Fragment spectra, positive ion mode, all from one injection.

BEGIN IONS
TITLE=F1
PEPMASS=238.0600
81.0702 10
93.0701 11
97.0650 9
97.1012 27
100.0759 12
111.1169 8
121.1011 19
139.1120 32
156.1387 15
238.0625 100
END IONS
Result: By mass alone: 100.0759 C5H10NO+. No formula scored well. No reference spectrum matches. RT 8.0 min.

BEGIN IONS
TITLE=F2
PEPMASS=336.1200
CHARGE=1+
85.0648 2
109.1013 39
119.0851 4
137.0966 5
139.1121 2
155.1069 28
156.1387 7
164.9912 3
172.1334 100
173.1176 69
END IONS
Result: By mass alone: 173.1176 C9H17O3+, 172.1334 C9H18NO2+, 156.1387 C9H18NO+, 155.1069 C9H15O2+, 137.0966 C9H13O+, 109.1013 C8H13+. Formula candidates: C15H18N3O6+ 0.39. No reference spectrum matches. RT 8.3 min.

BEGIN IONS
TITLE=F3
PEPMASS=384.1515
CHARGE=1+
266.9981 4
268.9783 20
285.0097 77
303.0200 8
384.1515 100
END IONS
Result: Likely siloxane background ion. RT 7.5 min.

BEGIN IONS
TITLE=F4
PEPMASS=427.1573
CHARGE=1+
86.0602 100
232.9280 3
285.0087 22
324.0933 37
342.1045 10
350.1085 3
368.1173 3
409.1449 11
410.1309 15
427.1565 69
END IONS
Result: Precursor loses NH3 to 410.1309. By mass alone: 86.0602 C4H8NO+. Formula candidates: C16H31N2O7S2+ 0.27. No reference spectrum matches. RT 7.8 min.

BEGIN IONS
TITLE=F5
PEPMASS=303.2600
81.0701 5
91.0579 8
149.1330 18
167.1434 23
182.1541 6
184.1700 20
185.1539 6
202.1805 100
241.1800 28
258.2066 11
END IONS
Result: No formula scored well. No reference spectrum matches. RT 7.5 min.

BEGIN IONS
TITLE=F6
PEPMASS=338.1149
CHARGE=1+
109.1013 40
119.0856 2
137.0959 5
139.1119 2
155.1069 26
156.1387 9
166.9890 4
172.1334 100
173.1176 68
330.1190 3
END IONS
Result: Best ion formula, uncertain: C17H21ClNO4+. RT 8.3 min.
Ranked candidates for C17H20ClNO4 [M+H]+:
- COc1ccc(Cl)cc1NC(=O)C12CCC(C)(C(=O)O1)C2(C)C: 46%
- none of these: 54%
Fragment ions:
- 109.1013 C8H13+
- 137.0959 C9H13O+
- 155.1069 C9H15O2+
- 156.1387 C9H18NO+
- 166.9890 C8H4ClO2+
- 172.1334 C9H18NO2+
- 173.1176 C9H17O3+

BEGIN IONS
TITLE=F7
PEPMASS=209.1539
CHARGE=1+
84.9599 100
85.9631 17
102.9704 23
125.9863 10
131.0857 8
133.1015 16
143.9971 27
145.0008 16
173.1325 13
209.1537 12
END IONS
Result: Composition C13H21O2+; not identified further. A better scan would help confirm this. Much of the strong signal is not assigned to this ion. RT 8.2 min.

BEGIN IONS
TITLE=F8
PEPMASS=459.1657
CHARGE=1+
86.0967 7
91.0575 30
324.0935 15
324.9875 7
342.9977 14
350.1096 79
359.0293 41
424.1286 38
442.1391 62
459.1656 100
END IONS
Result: Precursor loses NH3 to 442.1391, H2O + NH3 to 424.1286. By mass alone: 86.0967 C5H12N+. No formula scored well. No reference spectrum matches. RT 7.5 min.

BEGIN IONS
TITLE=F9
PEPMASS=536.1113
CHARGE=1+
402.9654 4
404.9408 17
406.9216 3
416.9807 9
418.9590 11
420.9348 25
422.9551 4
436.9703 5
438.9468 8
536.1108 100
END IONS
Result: Likely inorganic or metal-containing ion. RT 7.9 min.

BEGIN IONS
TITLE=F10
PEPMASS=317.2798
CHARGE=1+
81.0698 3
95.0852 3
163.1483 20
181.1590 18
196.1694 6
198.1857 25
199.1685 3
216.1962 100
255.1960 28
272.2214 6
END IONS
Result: Formula candidates: C17H37N2O3+ 0.46. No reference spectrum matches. RT 8.4 min.

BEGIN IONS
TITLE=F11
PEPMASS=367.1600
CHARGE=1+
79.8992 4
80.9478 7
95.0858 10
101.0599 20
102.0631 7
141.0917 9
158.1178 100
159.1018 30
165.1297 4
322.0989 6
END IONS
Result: By mass alone: 159.1018 C8H15O3+, 158.1178 C8H16NO2+, 141.0917 C8H13O2+, 101.0599 C5H9O2+, 95.0858 C7H11+. No formula scored well. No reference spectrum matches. RT 7.4 min.

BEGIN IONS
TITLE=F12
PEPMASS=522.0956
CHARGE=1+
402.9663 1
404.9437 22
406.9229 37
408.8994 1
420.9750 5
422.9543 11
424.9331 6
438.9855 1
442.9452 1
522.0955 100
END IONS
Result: Likely inorganic or metal-containing ion. RT 7.1 min.

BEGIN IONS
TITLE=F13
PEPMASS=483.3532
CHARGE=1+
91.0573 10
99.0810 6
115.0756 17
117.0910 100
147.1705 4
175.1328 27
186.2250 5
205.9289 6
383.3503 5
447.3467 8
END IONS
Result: [M+H]+ of C24H50O9; best candidate, uncertain: PPG (8), CC(O)COC(C)COC(C)COC(C)COC(C)COC(C)COC(C)COC(C)CO. RT 7.8 min.
Ranked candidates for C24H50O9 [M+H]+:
- PPG (8), CC(O)COC(C)COC(C)COC(C)COC(C)COC(C)COC(C)COC(C)CO: 60%
- CC(O)COC(C)COC(C)COC(C)COCC(C)OCC(C)OCC(C)OCC(C)O: 6%
- OCCCOCCCOCCCOCCCOCCCOCCCOCCCOCCCO: 6%
- none of these: 28%
Fragment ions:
- 99.0810 C6H11O+
- 115.0756 C6H11O2+
- 117.0910 C6H13O2+
- 175.1328 C9H19O3+

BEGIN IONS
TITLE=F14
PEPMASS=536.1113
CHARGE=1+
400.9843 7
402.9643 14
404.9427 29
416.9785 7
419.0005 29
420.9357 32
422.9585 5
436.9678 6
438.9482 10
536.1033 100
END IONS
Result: Likely inorganic or metal-containing ion. RT 8.4 min.

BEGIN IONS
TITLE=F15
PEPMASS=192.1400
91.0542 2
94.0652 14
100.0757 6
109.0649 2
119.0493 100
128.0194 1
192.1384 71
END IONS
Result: By mass alone: 100.0757 C5H10NO+, 94.0652 C6H8N+. No formula scored well. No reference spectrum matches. RT 7.8 min.

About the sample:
Source given for the study: environmental samples
Instrument: Q Exactive
Extract: solid-phase extraction (PPL)
Setting: coral reef, Moorea
Material: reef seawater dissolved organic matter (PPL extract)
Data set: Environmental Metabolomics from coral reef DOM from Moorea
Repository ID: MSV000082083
